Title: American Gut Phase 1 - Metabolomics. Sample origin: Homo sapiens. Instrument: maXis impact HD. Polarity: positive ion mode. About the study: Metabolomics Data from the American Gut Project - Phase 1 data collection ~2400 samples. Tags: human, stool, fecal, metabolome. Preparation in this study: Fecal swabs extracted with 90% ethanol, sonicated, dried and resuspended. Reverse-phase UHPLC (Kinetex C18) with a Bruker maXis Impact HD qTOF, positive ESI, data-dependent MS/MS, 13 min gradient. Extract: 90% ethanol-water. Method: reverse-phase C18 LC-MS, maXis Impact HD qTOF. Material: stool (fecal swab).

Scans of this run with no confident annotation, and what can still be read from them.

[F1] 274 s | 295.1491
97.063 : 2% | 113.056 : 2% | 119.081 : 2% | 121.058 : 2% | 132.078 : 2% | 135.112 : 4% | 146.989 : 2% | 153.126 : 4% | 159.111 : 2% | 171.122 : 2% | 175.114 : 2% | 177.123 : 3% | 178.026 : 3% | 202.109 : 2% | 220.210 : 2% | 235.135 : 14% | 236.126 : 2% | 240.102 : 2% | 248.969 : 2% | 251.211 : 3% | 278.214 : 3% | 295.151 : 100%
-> Tentative composition C14H24NaO5+. A better scan would help confirm this.

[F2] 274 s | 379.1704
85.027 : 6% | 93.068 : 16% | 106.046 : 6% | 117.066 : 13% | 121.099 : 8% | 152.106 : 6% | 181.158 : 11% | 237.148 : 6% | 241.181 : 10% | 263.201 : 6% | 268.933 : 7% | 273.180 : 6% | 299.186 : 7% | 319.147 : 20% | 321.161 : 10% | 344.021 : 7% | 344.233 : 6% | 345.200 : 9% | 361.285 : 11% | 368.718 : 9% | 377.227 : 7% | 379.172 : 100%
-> The ion is C18H28NaO7+. A better scan would help confirm this.

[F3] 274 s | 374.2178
95.048 : 23% [C6H7O+] | 119.086 : 38% [C9H11+] | 123.122 : 11% | 133.103 : 11% | 145.104 : 10% | 150.133 : 11% | 153.087 : 11% | 157.110 : 17% | 159.113 : 39% [C12H15+] | 161.131 : 22% [C12H17+] | 177.127 : 100% [C12H17O+] | 199.097 : 10% | 213.159 : 11% [C16H21+] | 237.148 : 15% [C14H21O3+] | 271.169 : 11% | 297.163 : 21% [C16H25O5+ (C2H7NO2 lost)] | 301.134 : 11% | 337.250 : 11% | 348.015 : 15% | 355.162 : 11% | 355.260 : 18% | 365.171 : 16%
-> The ion is C18H32NO7+. A better scan would help confirm this. (p = 0.90)

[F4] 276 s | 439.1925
95.047 : 3% | 117.064 : 2% | 119.083 : 6% | 130.063 : 2% | 131.086 : 3% [C10H11+] | 133.101 : 6% [C10H13+] | 135.118 : 4% | 145.100 : 2% [C11H13+] | 159.057 : 2% | 159.112 : 4% | 177.124 : 6% | 199.108 : 3% | 259.127 : 5% [C14H20NaO3+] | 319.148 : 7% | 369.205 : 2% | 379.174 : 12% [C20H27O7+ (H5NaO2 lost)] | 380.169 : 3% | 385.305 : 4% | 403.272 : 2% | 403.319 : 3% | 435.224 : 2% | 439.192 : 100% [precursor]
-> Tentative composition C20H32NaO9+. A better scan would help confirm this. (p = 0.78)

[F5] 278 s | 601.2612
87.044 : 16% [C4H7O2+] | 89.058 : 17% | 102.067 : 11% | 125.093 : 13% | 133.083 : 30% | 177.112 : 30% | 185.782 : 17% | 199.096 : 18% | 207.786 : 14% | 212.128 : 12% [C11H18NO3+] | 221.134 : 22% | 234.140 : 12% [C9H20N3O4+] | 241.139 : 13% | 257.164 : 14% [C16H21N2O+] | 299.135 : 100% | 300.141 : 33% | 301.146 : 16% | 303.131 : 28% | 337.163 : 13% | 365.195 : 12% | 539.249 : 17% | 599.305 : 41%
-> Tentative composition C33H37N4O7+. A better scan would help confirm this. (p = 0.73)

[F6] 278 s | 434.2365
91.055 : 7% [C7H7+] | 95.047 : 7% [C6H7O+] | 107.085 : 6% [C8H11+] | 117.069 : 7% [C9H9+] | 119.081 : 10% | 131.081 : 9% | 135.077 : 6% | 137.098 : 5% | 149.130 : 10% [C11H17+] | 159.117 : 11% [C12H15+] | 161.137 : 8% | 177.126 : 74% [C12H17O+] | 178.129 : 13% | 237.147 : 30% [C14H21O3+] | 265.217 : 8% | 297.099 : 6% | 297.170 : 100% | 298.174 : 9% | 357.185 : 11% [C18H29O7+ (C2H7NO2 lost)] | 373.221 : 6% [C19H33O7+ (CH3NO2 lost)] | 386.237 : 8% | 414.343 : 15%
-> Tentative composition C20H36NO9+. A better scan would help confirm this. (p = 0.85)

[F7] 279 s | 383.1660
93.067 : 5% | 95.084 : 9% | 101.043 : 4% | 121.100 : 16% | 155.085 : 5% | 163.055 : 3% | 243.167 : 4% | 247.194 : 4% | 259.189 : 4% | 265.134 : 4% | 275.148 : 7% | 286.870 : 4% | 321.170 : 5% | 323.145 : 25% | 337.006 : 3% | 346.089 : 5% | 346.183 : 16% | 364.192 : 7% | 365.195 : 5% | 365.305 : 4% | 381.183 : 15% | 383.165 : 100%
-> Tentative composition C17H28NaO8+. A better scan would help confirm this.

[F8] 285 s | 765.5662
89.058 : 20% | 117.068 : 18% [C9H9+] | 133.082 : 22% | 159.081 : 14% | 161.128 : 13% | 201.130 : 12% | 239.161 : 19% [C14H23O3+] | 299.187 : 15% | 355.191 : 16% | 355.260 : 100% [C24H35O2+] | 356.269 : 38% | 357.273 : 40% [C24H37O2+] | 358.283 : 11% | 370.144 : 11% | 373.272 : 72% [C24H37O3+] | 374.289 : 12% | 393.219 : 14% | 431.279 : 35% [C26H39O5+] | 611.763 : 11% | 649.314 : 12% | 649.540 : 12% [C40H73O6+] | 763.450 : 22%
-> Tentative composition C48H77O7+. (p = 0.56)

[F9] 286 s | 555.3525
89.063 : 5% | 99.079 : 6% [C6H11O+] | 117.090 : 10% [C6H13O2+] | 124.081 : 6% | 137.130 : 7% [C10H17+] | 163.146 : 7% [C12H19+] | 175.131 : 9% [C9H19O3+] | 177.107 : 9% | 201.164 : 7% [C15H21+] | 213.134 : 7% | 215.180 : 15% | 216.184 : 6% | 233.169 : 12% | 275.199 : 9% [C18H27O2+] | 291.231 : 9% [C19H31O2+] | 340.265 : 6% | 357.277 : 100% [C24H37O2+] | 358.280 : 43% | 375.290 : 18% [C24H39O3+] | 377.208 : 7% | 541.400 : 19% | 553.253 : 13%
-> Tentative composition C30H51O9+. (p = 0.78).
Ranked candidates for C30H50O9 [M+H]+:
- 0.39 CC(CCC(=O)O)C1CCC2C3CCC4CC(OC5OC(CO)C(O)C(O)C5O)CCC4(C)C3CC(O)C12C
- 0.09 chenodeoxycholic acid-3-O-glucoside, CC(CCC(=O)O)C1CCC2C3C(O)CC4CC(OC5OC(CO)C(O)C(O)C5O)CCC4(C)C3CCC12C
- 0.52 other

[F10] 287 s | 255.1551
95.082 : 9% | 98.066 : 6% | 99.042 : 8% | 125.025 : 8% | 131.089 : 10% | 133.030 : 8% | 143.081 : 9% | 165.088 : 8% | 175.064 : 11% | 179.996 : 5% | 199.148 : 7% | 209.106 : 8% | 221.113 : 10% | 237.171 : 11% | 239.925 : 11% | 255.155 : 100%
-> Tentative composition C12H24NaO4+. A better scan would help confirm this.

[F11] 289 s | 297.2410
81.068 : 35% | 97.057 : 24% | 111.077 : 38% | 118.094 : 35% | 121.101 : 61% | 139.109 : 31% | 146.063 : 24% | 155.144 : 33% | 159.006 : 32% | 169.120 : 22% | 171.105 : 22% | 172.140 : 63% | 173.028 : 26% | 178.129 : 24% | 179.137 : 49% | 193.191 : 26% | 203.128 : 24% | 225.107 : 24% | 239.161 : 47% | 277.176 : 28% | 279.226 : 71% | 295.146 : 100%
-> The ion is C18H33O3+. A better scan would help confirm this. Much of the strong signal is not assigned to this ion.

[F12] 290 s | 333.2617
81.067 : 44% [C6H9+] | 83.085 : 30% [C6H11+] | 85.101 : 12% [C6H13+] | 95.087 : 16% | 97.101 : 11% [C7H13+] | 113.095 : 23% [C7H13O+] | 121.098 : 15% | 123.116 : 11% [C9H15+] | 133.100 : 14% [C10H13+] | 135.112 : 28% | 139.108 : 20% | 145.126 : 12% | 149.127 : 23% | 153.127 : 13% [C10H17O+] | 169.119 : 17% [C10H17O2+] | 183.136 : 15% [C11H19O2+] | 195.131 : 13% | 262.239 : 12% | 279.230 : 100% [C18H31O2+ (3 H2O lost)] | 280.233 : 25% | 297.242 : 25% [C18H33O3+ (2 H2O lost)] | 315.247 : 12% [C18H35O4+ (H2O lost)]
-> Tentative composition C18H37O5+. A better scan would help confirm this. (p = 0.86).
Ranked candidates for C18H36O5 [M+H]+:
- 0.11 Isophloionolic acid, O=C(O)CCCCCCCC(O)C(O)CCCCCCCCO
- 0.05 9,10,12-trihydroxyoctadecanoic acid, CCCCCCC(O)CC(O)C(O)CCCCCCCC(=O)O
- 0.04 9,10,13-trihydroxystearic acid, CCCCCC(O)CCC(O)C(O)CCCCCCCC(=O)O
- 0.80 other

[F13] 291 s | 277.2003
95.087 : 9% | 101.058 : 6% [C5H9O2+] | 119.083 : 6% [C9H11+] | 171.136 : 100% [C10H19O2+] | 172.140 : 6% | 173.139 : 8% | 187.146 : 7% [C14H19+ (H10O5 lost)] | 197.145 : 5% | 203.126 : 6% [C10H19O4+ (C4H10O lost)] | 217.076 : 6% | 217.130 : 7% | 225.136 : 15% | 235.097 : 4% | 248.909 : 5% | 252.064 : 10% | 261.218 : 5% | 262.063 : 5% | 263.108 : 4% | 275.194 : 5% | 275.277 : 7%
-> Tentative composition C14H29O5+. A better scan would help confirm this. (p = 0.78)

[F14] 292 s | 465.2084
101.057 : 5% | 107.083 : 6% | 123.080 : 5% [C8H11O+] | 133.097 : 6% | 134.105 : 8% | 144.088 : 5% | 146.099 : 9% | 147.117 : 13% [C11H15+] | 161.131 : 5% [C12H17+] | 162.077 : 10% | 177.118 : 5% | 197.151 : 5% | 203.145 : 5% | 215.128 : 5% [C11H19O4+] | 223.168 : 7% [C14H23O2+] | 253.086 : 5% [C16H13O3+] | 325.055 : 5% | 345.173 : 11% | 405.179 : 15% | 409.281 : 5% | 463.230 : 6% | 465.206 : 100% [precursor]
-> Tentative composition C22H34NaO9+. A better scan would help confirm this. (p = 0.78)

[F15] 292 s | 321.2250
171.136 : 100% [C10H19O2+] | 172.141 : 16% | 261.146 : 3% | 277.193 : 3%
-> [M+H]+ of C16H32O6; best candidate, uncertain: 2-[2-[2-(2-hydroxyethoxy)ethoxy]ethoxy]ethyl octanoate, CCCCCCCC(=O)OCCOCCOCCOCCO. A better scan would help confirm this. (p = 0.70).
Ranked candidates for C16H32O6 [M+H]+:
- 0.70 2-[2-[2-(2-hydroxyethoxy)ethoxy]ethoxy]ethyl octanoate, CCCCCCCC(=O)OCCOCCOCCOCCO
- 0.30 other

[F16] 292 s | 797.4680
81.032 : 14% [C5H5O+] | 95.051 : 18% | 127.040 : 22% | 133.064 : 16% [C9H9O+] | 141.013 : 27% | 177.110 : 23% [C8H17O4+] | 201.162 : 21% [C15H21+] | 217.191 : 15% [C16H25+] | 230.202 : 17% | 233.191 : 15% | 367.214 : 13% | 423.357 : 100% [C30H47O+] | 424.367 : 30% | 441.377 : 43% | 442.377 : 31% | 447.775 : 16% | 572.335 : 15% | 599.388 : 17% | 618.418 : 24% | 795.416 : 17% | 795.485 : 14% | 797.469 : 73% [precursor]
-> Tentative composition C42H69O14+. (p = 0.55).
Ranked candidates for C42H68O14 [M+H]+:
- 0.15 Soyasaponin III, CC1(C)CC(O)C2(C)CCC3(C)C(=CCC4C5(C)CCC(OC6OC(C(=O)O)C(O)C(O)C6OC6OC(CO)C(O)C(O)C6O)C(C)(CO)C5CCC43C)C2C1
- 0.85 other

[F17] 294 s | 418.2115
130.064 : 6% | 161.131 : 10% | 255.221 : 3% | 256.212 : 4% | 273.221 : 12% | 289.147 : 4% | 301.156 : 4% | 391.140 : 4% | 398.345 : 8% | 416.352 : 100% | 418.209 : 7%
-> Tentative composition C25H28N3O3+. A better scan would help confirm this. Much of the strong signal is not assigned to this ion.

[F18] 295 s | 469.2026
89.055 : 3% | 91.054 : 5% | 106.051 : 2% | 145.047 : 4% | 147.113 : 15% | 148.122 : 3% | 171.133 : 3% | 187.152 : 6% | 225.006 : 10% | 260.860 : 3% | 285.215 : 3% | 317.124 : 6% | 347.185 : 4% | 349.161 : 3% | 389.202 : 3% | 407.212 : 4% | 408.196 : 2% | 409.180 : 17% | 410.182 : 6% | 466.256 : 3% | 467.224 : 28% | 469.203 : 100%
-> Tentative composition C21H34NaO10+. A better scan would help confirm this.

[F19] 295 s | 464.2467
91.050 : 12% | 93.068 : 14% [C7H9+] | 105.066 : 23% | 117.069 : 9% [C9H9+] | 119.083 : 30% [C9H11+] | 120.014 : 7% | 120.085 : 10% | 133.088 : 8% | 145.104 : 10% | 147.115 : 100% [C11H15+] | 187.145 : 23% [C14H19+] | 189.160 : 14% [C14H21+] | 207.134 : 14% [C13H19O2+] | 267.213 : 7% | 326.202 : 9% | 327.177 : 17% [C17H27O6+] | 332.260 : 7% | 347.190 : 11% | 365.187 : 11% | 387.199 : 58% [C19H31O8+ (C2H7NO2 lost)] | 388.204 : 21% | 407.214 : 18%
-> C21H38NO10+; most likely C21H34O10 as [M+NH4]+. No structure assigned. A better scan would help confirm this. (p = 0.86)

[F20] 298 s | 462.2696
105.066 : 24% | 106.075 : 11% | 119.083 : 29% [C9H11+] | 145.099 : 11% [C11H13+] | 147.115 : 100% [C11H15+] | 148.119 : 32% | 149.095 : 11% [C10H13O+] | 187.146 : 39% [C14H19+] | 205.155 : 52% [C14H21O+] | 206.164 : 12% | 240.980 : 10% | 265.177 : 34% [C16H25O3+] | 325.198 : 36% [C18H29O5+] | 373.132 : 12% | 385.221 : 57% [C20H33O7+ (C2H7NO2 lost)] | 386.224 : 12% | 387.197 : 27% [C19H31O8+ (C3H9NO lost)] | 391.144 : 51% | 392.148 : 13% | 409.160 : 35% | 410.156 : 10% | 414.163 : 31%
-> C22H40NO9+; most likely C22H36O9 as [M+NH4]+. No structure assigned. (p = 0.86)

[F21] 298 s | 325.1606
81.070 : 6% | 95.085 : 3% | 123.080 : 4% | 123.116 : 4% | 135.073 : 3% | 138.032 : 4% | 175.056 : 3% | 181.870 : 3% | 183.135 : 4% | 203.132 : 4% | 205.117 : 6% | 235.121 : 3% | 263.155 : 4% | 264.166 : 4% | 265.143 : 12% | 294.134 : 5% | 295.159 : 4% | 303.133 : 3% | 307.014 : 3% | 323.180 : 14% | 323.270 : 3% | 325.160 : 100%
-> Tentative composition C15H26NaO6+. A better scan would help confirm this.

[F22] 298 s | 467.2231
89.058 : 6% [C4H9O2+] | 133.084 : 3% | 147.113 : 10% | 171.136 : 100% [C10H19O2+] | 172.140 : 6% | 407.206 : 7% [C22H31O7+ (H5NaO2 lost)] | 453.306 : 17% | 467.224 : 35% [precursor]
-> Tentative composition C22H36NaO9+. A better scan would help confirm this. (p = 0.74)
